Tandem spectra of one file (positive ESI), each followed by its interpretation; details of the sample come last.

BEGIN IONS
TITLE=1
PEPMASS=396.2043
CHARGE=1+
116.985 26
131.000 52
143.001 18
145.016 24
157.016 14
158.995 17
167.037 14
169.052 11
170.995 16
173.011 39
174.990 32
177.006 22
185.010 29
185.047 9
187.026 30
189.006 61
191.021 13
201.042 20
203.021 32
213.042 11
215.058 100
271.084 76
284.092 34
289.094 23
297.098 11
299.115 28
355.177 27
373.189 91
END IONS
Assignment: Reads as metal adduct ion. Confidence 0.60. tR 9.2 min.

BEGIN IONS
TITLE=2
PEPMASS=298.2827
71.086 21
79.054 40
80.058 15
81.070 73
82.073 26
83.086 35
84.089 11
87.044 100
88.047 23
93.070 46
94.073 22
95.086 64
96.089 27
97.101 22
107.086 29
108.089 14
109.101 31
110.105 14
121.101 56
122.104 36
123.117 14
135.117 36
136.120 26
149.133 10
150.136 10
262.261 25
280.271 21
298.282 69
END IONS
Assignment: Tentatively the lipid FA 18:1 methyl ester (C19H36O2, [M+H]+). What was isolated is the M+1 isotope of that ion. Confidence 0.53. tR 9.1 min.

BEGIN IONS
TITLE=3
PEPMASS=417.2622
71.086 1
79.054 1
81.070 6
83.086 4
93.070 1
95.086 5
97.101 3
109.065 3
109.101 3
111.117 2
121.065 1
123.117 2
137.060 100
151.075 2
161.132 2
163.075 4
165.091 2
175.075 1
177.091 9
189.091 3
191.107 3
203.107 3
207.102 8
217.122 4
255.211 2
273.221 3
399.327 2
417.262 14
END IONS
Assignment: Fragments with one fitting formula: 81.070 C6H9+. Tentative formulas, best first: C23H38NaO5+ (97% of fragment height). tR 8.9 min.

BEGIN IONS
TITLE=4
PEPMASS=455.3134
81.070 2 C6H9+
83.086 1
85.029 36 C4H5O2+
86.032 3
93.070 1
95.085 2 C7H11+
97.101 1
105.070 1
107.086 2 C8H11+
109.101 2 C8H13+
119.086 1
121.101 1
123.117 1
133.101 2 C10H13+
135.116 1
144.102 1
145.101 1
149.096 1
159.117 1
163.146 1
165.091 3 C10H13O2+
187.147 1
199.073 4 C11H12NaO2+
203.178 1
432.249 2
438.338 1
450.262 2
455.314 100 C27H44NaO4+ precursor
END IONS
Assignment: Ion C27H44NaO4+, likely [M+Na]+ of C27H44O4; structure open. Another ion of the same compound would help confirm this. Confidence 0.82. tR 9.0 min.

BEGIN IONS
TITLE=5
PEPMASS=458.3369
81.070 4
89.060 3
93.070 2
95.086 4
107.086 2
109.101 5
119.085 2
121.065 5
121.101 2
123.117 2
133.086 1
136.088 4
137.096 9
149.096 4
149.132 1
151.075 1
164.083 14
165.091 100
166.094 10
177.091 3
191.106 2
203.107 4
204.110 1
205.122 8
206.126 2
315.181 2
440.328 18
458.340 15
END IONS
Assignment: Best ion formula, uncertain: C29H45O4+. What was isolated is the M+1 isotope of that ion. Confidence 0.62. tR 8.9 min.

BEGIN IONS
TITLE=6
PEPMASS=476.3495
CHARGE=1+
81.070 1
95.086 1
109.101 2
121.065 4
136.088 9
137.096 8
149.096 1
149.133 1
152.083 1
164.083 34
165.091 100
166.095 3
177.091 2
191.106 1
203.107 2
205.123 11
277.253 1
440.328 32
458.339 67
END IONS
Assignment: Losses from the precursor: H2O to 458.339, 2 H2O to 440.328. Tentative formulas, best first: C27H46N3O4+ (100% of fragment height). Top candidate: [M+H]+ of C27H45N3O4. If C27H46N3O4+: fragment formulas: 458.339 C27H44N3O3+, 440.328 C27H42N3O2+, 205.123 C13H17O2+, 165.091 C10H13O2+, 137.096 C9H13O+. tR 8.8 min.

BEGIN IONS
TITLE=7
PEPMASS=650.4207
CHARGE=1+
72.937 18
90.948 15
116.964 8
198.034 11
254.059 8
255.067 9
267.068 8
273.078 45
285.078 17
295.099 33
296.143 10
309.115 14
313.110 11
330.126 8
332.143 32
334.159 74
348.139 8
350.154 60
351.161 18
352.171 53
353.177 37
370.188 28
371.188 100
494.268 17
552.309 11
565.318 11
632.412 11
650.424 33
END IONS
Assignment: Tentative formulas, best first: C43H56NO4+ (84% of fragment height). Top candidate: [M+H]+ of C43H55NO4. If C43H56NO4+: peaks explained: 632.412 C43H54NO3+, 494.268 C33H36NO3+, 352.171 C25H22NO+, 350.154 C25H20NO+, 348.139 C25H18NO+, 334.159 C25H20N+, 332.143 C25H18N+, 296.143 C22H18N+. tR 9.2 min.

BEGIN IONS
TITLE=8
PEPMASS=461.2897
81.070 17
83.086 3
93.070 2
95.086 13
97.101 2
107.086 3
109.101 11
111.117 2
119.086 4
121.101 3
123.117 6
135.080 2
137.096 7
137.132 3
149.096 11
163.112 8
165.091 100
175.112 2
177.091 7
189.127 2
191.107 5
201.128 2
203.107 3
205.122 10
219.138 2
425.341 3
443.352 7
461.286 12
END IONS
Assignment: Tentative formulas, best first: C27H41O6+ (92% of fragment height). If C27H41O6+: fragments: 205.122 C13H17O2+, 191.107 C12H15O2+, 177.091 C11H13O2+, 165.091 C10H13O2+, 163.112 C11H15O+, 149.096 C10H13O+, 137.096 C9H13O+, 123.117 C9H15+, 109.101 C8H13+, 95.086 C7H11+, 81.070 C6H9+. tR 9.3 min.

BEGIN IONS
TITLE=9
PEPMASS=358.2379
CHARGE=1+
70.065 3
74.097 4 C4H12N+
79.055 3
81.070 12 C6H9+
83.086 4
86.097 13 C5H12N+
88.076 11 C4H10NO+
90.055 5 C3H8NO2+
93.070 3
95.086 12 C7H11+
97.101 2
107.086 2
109.101 4
131.049 7 C9H7O+
135.044 100 C8H7O2+
135.117 3
145.065 3
159.044 5 C10H7O2+
161.060 10 C10H9O2+
173.060 3
175.075 4
187.075 4
252.269 8
257.154 4 C17H21O2+
270.279 8
285.149 11 C18H21O3+ loss of C4H11N
340.321 26
358.238 26 C22H32NO3+ precursor
END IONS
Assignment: Tentatively CC(C)CNC(=O)C=CCCCCCCC=Cc1ccc2c(c1)OCO2 or a related isomer (C22H31NO3, [M+H]+). Class: Benzodioxoles. Confidence 0.52. tR 8.8 min.
Possible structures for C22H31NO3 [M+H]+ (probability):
CC(C)CNC(=O)C=CCCCCCCC=Cc1ccc2c(c1)OCO2, p=38%
11-(1,3-benzodioxol-5-yl)-N-butan-2-ylundeca-2,10-dienamide, CCC(C)NC(=O)C=CCCCCCCC=Cc1ccc2c(c1)OCO2, p=3%
not listed, p=59%

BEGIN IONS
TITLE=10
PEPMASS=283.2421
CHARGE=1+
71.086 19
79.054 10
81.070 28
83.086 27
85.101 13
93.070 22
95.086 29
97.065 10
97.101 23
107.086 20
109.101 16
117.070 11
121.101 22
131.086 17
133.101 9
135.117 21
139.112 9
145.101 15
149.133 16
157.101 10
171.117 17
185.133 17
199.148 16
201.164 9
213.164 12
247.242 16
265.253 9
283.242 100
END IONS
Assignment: Tentative formulas, best first: C21H31+ (100% of fragment height). If C21H31+: fragment formulas: 213.164 C16H21+, 201.164 C15H21+, 199.148 C15H19+, 185.133 C14H17+, 171.117 C13H15+, 157.101 C12H13+, 149.133 C11H17+, 145.101 C11H13+, 133.101 C10H13+, 131.086 C10H11+, 117.070 C9H9+, 109.101 C8H13+, 107.086 C8H11+, 97.101 C7H13+, 95.086 C7H11+, 93.070 C7H9+, 85.101 C6H13+, 83.086 C6H11+, 81.070 C6H9+, 79.054 C6H7+, 71.086 C5H11+. tR 8.9 min.

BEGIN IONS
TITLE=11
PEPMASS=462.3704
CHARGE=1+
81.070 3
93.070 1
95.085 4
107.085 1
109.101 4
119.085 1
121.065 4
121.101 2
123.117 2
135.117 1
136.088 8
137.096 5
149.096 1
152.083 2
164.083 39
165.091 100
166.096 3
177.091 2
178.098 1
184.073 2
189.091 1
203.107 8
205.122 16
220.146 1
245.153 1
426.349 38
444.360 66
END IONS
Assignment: Losses from the precursor: H2O to 444.360, 2 H2O to 426.349. Tentative formulas, best first: C25H53NO4P+ (97% of fragment height); C27H48N3O3+ (95% of fragment height). Top candidate: [M+H]+ of C25H52NO4P. If C25H53NO4P+: fragments: 444.360 C25H51NO3P+, 137.096 C9H13O+, 109.101 C8H13+. tR 9.1 min.

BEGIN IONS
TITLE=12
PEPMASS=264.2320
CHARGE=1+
73.065 1 C4H9O+
79.055 3 C6H7+
81.034 12 C5H5O+
81.070 4 C6H9+
83.049 2 C5H7O+
84.081 2 C5H10N+
86.097 10 C5H12N+
91.054 1 C7H7+
93.070 2 C7H9+
95.049 6 C6H7O+
95.086 4 C7H11+
96.089 1
97.101 4 C7H13+
105.070 1 C8H9+
107.086 2 C8H11+
109.065 1 C7H9O+
109.101 1 C8H13+
112.076 8 C6H10NO+
119.086 2 C9H11+
121.101 1
124.112 1 C8H14N+
133.101 1 C10H13+
138.091 1 C8H12NO+
161.133 1 C12H17+
179.143 5 C12H19O+ loss of C5H11N
236.238 1 C16H30N+ loss of CO
246.229 1
264.232 100 C17H30NO+ precursor
END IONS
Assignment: Tentatively the lipid FA 12:2 amide of piperidine (C17H29NO, [M+H]+). Confidence 0.76. tR 9.3 min.

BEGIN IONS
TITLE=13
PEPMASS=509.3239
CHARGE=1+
71.086 1
75.044 2
79.054 2
81.070 12 C6H9+
83.086 6 C6H11+
86.097 2
93.070 2
95.086 12 C7H11+
97.101 6 C7H13+
98.984 91 H4O4P+
104.107 2
107.086 1
109.101 7 C8H13+
111.117 3
116.995 1
121.101 2
123.117 3
125.000 2
135.117 1
137.133 1
155.010 100 C3H8O5P+
173.021 24 C3H10O6P+
184.073 1
229.047 15 C6H14O7P+
247.059 3
509.319 2 C25H50O8P+ precursor
END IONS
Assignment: Tentatively the lipid LPG O-19:2 (C25H49O8P, [M+H]+). Confidence 0.57. tR 9.2 min.

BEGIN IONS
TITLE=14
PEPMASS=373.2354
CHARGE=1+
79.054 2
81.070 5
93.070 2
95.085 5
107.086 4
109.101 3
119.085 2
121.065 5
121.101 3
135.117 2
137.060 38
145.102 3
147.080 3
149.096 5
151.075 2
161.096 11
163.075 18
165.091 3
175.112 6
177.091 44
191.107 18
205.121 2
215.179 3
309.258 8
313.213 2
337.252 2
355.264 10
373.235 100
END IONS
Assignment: Fragments with one fitting formula: 165.091 C10H13O2+, 149.096 C10H13O+, 145.102 C11H13+, 121.065 C8H9O+, 119.085 C9H11+, 109.101 C8H13+, 107.086 C8H11+, 95.085 C7H11+, 93.070 C7H9+, 81.070 C6H9+, 79.054 C6H7+. Tentative formulas, best first: C21H34NaO4+ (89% of fragment height). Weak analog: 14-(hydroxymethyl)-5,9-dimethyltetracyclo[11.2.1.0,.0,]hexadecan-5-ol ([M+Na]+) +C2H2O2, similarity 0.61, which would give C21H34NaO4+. tR 9.1 min.

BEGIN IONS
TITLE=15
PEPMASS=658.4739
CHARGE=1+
71.086 22 C5H11+
73.065 7 C4H9O+
83.086 2
85.101 18 C6H13+
87.044 18 C4H7O2+
89.060 46 C4H9O2+
97.101 4 C7H13+
99.117 3
103.039 100 C4H7O3+
103.075 8 C5H11O2+
107.070 2
111.117 3
117.091 8 C6H13O2+
121.086 3
131.070 4
133.086 17 C6H13O3+
147.065 9 C6H11O4+
147.101 3
163.096 3
175.097 2
177.112 6 C8H17O4+
191.091 4
207.123 3
213.221 2
235.118 5 C10H19O6+
257.248 6 C16H33O2+
301.273 3
658.472 2 C32H68NO12+ precursor
END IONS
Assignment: Tentatively CCCCCCCCCCCCOCCOCCOCCOCCOCCOCCOCCOCCOCCOCC(=O)O or a related isomer (C32H64O12, [M+NH4]+). Class: Carboxylic acids and derivatives. Confidence 0.51. tR 8.8 min.
Possible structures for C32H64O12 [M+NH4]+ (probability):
CCCCCCCCCCCCOCCOCCOCCOCCOCCOCCOCCOCCOCCOCC(=O)O, p=36%
not listed, p=64%

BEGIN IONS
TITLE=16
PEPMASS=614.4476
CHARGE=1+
71.086 25 C5H11+
73.065 7 C4H9O+
85.101 18 C6H13+
87.044 16 C4H7O2+
89.060 49 C4H9O2+
97.101 3
99.117 2
103.039 100 C4H7O3+
103.075 10 C5H11O2+
111.117 3
117.091 7 C6H13O2+
121.086 2
131.070 6 C6H11O3+
133.086 14 C6H13O3+
147.065 9 C6H11O4+
147.102 4 C7H15O3+
161.118 2
163.097 2
175.097 2
177.112 6 C8H17O4+
191.091 4
207.122 3
213.222 2
235.118 4
257.247 8 C16H33O2+
301.273 5 C18H37O3+
597.422 3
614.447 3 C30H64NO11+ precursor
END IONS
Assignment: Tentatively CCCCCCCCCCCCOCCOCCOCCOCCOCCOCCOCCOCCOCC(=O)O or a related isomer (C30H60O11, [M+NH4]+). Class: Carboxylic acids and derivatives. Confidence 0.51. tR 8.8 min.
Possible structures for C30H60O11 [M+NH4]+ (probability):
CCCCCCCCCCCCOCCOCCOCCOCCOCCOCCOCCOCCOCC(=O)O, p=39%
not listed, p=61%

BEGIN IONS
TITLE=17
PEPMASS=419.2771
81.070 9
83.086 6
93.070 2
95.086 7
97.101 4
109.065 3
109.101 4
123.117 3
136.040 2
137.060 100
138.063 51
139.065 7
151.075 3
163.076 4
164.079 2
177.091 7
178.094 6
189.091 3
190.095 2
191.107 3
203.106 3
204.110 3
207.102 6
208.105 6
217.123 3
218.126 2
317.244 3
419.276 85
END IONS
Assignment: Fragments with one fitting formula: 137.060 C8H9O2+, 95.086 C7H11+, 83.086 C6H11+, 81.070 C6H9+. tR 8.9 min.

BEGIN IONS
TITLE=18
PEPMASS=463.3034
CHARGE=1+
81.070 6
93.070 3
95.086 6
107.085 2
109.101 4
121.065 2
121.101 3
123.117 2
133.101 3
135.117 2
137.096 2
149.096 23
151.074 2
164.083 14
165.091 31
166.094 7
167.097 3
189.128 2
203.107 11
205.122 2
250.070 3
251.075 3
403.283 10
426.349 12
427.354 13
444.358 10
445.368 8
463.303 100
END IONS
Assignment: Fragments with one fitting formula: 165.091 C10H13O2+, 149.096 C10H13O+, 137.096 C9H13O+, 133.101 C10H13+, 123.117 C9H15+, 121.065 C8H9O+, 109.101 C8H13+, 107.085 C8H11+, 95.086 C7H11+, 93.070 C7H9+, 81.070 C6H9+. tR 8.9 min.

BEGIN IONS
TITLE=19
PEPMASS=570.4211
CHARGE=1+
71.086 23 C5H11+
73.065 6 C4H9O+
85.101 19 C6H13+
87.044 18 C4H7O2+
89.060 51 C4H9O2+
97.101 4
99.117 3
103.039 100 C4H7O3+
103.075 16 C5H11O2+
107.070 3
111.117 3
117.091 6 C6H13O2+
121.086 3
131.070 6 C6H11O3+
133.086 18 C6H13O3+
147.065 8 C6H11O4+
147.101 7 C7H15O3+
163.097 2
175.097 2
177.112 7 C8H17O4+
191.091 2
207.123 3
213.222 2
235.118 4
257.247 9 C16H33O2+
301.274 4
385.207 3
570.423 3 C28H60NO10+ precursor
END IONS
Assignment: Tentatively CCCCCCCCCCCCOCCOCCOCCOCCOCCOCCOCCOCC(=O)O or a related isomer (C28H56O10, [M+NH4]+). Class: Carboxylic acids and derivatives. Confidence 0.51. tR 8.8 min.
Possible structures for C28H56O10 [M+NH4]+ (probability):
CCCCCCCCCCCCOCCOCCOCCOCCOCCOCCOCCOCC(=O)O, p=34%
not listed, p=66%

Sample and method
Listed for the study as a whole: Homo sapiens, Solanum lycopersicum
Mass spectrometer: Q Exactive
Study design: Benchmark dataset of mixtures of four extracts (human serum reference material, two human fecal samples, tomato seedling) combined at defined ratios. Runs were acquired on a Q Exactive under three chromatographic conditions to test ordination methods on gradients of sample proportions.
Sample metadata: extract: 70/30 methanol/water, SPE; method: C18-polar chromatography, positive mode, Q Exactive; material: mixture of extracts; group: mixture percent fecal 1_fecal 2_tomato_serum: 50_50_0_0
Data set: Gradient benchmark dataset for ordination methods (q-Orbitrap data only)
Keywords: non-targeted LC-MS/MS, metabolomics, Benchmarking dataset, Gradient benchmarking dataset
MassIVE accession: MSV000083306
